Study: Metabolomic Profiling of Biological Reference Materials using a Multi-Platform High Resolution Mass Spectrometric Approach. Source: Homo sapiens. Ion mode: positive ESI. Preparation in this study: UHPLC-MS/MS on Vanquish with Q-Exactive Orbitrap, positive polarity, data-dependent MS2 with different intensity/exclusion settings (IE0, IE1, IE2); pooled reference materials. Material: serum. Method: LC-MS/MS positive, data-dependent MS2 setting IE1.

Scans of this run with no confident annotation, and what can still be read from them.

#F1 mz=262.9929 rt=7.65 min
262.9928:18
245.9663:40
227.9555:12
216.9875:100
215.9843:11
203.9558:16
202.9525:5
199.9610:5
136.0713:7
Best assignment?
Reads as inorganic or metal-containing ion. Estimated probability 0.80.

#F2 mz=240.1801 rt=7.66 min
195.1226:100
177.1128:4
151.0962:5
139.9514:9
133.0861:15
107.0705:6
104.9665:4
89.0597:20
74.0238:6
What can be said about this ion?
Likely 3,6,9,12-Tetraoxatetradecan-1-ol, CCOCCOCCOCCOCCO (C10H22O5, [M+NH4]+). Class: Organooxygen compounds. Estimated probability 0.72.
Candidates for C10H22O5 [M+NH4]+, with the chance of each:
- 3,6,9,12-Tetraoxatetradecan-1-ol, CCOCCOCCOCCOCCO, p=72%
- something else, p=28%
Peak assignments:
- 195.1226 C8H19O5+ (loss of C2H7N)
- 177.1128 C8H17O4+ (loss of C2H9NO)
- 151.0962 C6H15O4+ (loss of C4H11NO)
- 107.0705 C4H11O3+
- 89.0597 C4H9O2+

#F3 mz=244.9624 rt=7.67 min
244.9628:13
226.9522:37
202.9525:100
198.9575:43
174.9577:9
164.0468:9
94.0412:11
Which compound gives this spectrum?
Reads as inorganic or metal-containing ion. Estimated probability 0.80.

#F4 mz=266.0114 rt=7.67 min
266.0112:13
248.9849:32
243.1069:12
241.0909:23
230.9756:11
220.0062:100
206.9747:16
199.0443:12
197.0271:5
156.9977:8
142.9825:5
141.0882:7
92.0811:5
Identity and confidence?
Losses from the precursor: NH3 to 248.9849, H2O + NH3 to 230.9756, CH2O2 to 220.0062. Ranked ion formulas (unconfirmed): C11H8NO5S+, score 0.80. Top candidate: [M+H]+ of C11H7NO5S. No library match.

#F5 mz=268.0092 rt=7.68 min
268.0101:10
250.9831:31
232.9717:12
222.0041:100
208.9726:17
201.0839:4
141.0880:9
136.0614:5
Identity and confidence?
Losses from the precursor: NH3 to 250.9831, H2O + NH3 to 232.9717, CH2O2 to 222.0041. Ranked ion formulas (unconfirmed): C11H10NO3S2+, score 0.69. Top candidate: [M+H]+ of C11H9NO3S2. Under C11H10NO3S2+: assigned ions: 250.9831 C11H7O3S2+, 222.0041 C10H8NOS2+, 208.9726 C9H5O2S2+. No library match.

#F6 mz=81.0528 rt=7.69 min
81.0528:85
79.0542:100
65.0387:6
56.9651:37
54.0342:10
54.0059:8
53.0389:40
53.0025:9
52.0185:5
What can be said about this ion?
Formula: undetermined. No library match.

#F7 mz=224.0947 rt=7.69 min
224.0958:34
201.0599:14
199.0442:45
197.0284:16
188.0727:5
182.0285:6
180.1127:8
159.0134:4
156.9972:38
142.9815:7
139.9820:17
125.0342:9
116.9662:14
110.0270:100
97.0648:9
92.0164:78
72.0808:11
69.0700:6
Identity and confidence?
Fragments with one fitting formula: 72.0808 C4H10N+, 69.0700 C5H9+. Formula: undetermined. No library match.

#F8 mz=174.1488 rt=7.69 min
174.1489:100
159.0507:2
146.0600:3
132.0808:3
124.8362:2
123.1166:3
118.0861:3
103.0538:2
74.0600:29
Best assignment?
[M+H]+ of C9H19NO2; best candidate, uncertain: CC1(C)CC(O)CC(C)(C)N1O. Class: Piperidines. Estimated probability 0.59.
Candidates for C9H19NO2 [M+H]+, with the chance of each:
- CC1(C)CC(O)CC(C)(C)N1O, p=59%
- (1-hydroxy-2,2,5,5-tetramethylpyrrolidin-3-yl)methanol, CC1(C)CC(CO)C(C)(C)N1O, p=7%
- 1-hydroxy-4-methoxy-2,2,6-trimethylpiperidine, COC1CC(C)N(O)C(C)(C)C1, p=5%
- something else, p=29%
Peak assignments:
- 174.1489 C9H20NO2+ precursor
- 118.0861 C5H12NO2+ (loss of C4H8)
- 74.0600 C3H8NO+

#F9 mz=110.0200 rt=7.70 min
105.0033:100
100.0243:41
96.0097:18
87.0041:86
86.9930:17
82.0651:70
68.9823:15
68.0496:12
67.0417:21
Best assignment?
Reads as magnesium adduct ion (MgC2H4N3O+). This scan alone may not settle the call. Estimated probability 0.90.

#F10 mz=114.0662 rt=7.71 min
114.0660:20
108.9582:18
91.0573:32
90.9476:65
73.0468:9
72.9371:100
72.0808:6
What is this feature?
Ion formula probably C4H8N3O+. The call may need more than this one scan. Much of the strong signal is not assigned to this ion.

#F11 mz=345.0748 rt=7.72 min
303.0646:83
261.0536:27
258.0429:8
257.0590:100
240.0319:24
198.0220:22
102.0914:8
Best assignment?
Losses from the precursor: C2H2O to 303.0646. Ranked ion formulas (unconfirmed): C13H17N2O7S+, score 0.88. Top candidate: [M+H]+ of C13H16N2O7S. Under C13H17N2O7S+: assigned ions: 303.0646 C11H15N2O6S+, 261.0536 C9H13N2O5S+, 258.0429 C10H12NO5S+, 257.0590 C10H13N2O4S+, 240.0319 C10H10NO4S+, 198.0220 C8H8NO3S+, 102.0914 C5H12NO+. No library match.

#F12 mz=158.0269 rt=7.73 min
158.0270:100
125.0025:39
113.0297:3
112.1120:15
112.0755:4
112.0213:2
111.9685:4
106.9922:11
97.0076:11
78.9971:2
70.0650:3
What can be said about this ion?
Composition C6H8NO2S+; not identified further. Another ion of the same compound would help confirm this.

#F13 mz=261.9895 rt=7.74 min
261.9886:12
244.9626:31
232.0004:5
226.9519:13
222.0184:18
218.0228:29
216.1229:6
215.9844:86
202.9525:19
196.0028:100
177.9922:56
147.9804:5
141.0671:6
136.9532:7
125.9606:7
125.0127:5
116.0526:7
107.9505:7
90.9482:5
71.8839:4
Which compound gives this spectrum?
Losses from the precursor: NH3 to 244.9626, H2O + NH3 to 226.9519, CH2O2 to 215.9844. Formula: undetermined. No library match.

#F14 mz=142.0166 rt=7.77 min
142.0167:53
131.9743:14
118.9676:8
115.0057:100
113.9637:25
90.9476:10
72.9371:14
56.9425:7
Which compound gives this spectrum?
Ion formula probably C5H5ClN3+. Estimated probability 0.60.
Candidates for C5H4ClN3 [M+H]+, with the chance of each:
- 2-(4-chloropyrazol-1-yl)acetonitrile, N#CCn1cc(Cl)cn1, p=13%
- N#CCc1[nH]cnc1Cl (in silico), p=6%
- something else, p=81%
Peak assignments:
- 142.0167 C5H5ClN3+ precursor
- 115.0057 C4H4ClN2+ (loss of HCN)

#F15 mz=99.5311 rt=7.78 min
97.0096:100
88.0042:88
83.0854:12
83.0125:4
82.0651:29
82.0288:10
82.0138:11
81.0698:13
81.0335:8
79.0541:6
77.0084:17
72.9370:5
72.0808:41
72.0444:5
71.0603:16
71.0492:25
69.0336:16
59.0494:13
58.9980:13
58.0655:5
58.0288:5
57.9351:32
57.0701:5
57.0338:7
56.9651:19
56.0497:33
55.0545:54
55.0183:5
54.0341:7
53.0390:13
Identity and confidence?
Formula: undetermined. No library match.
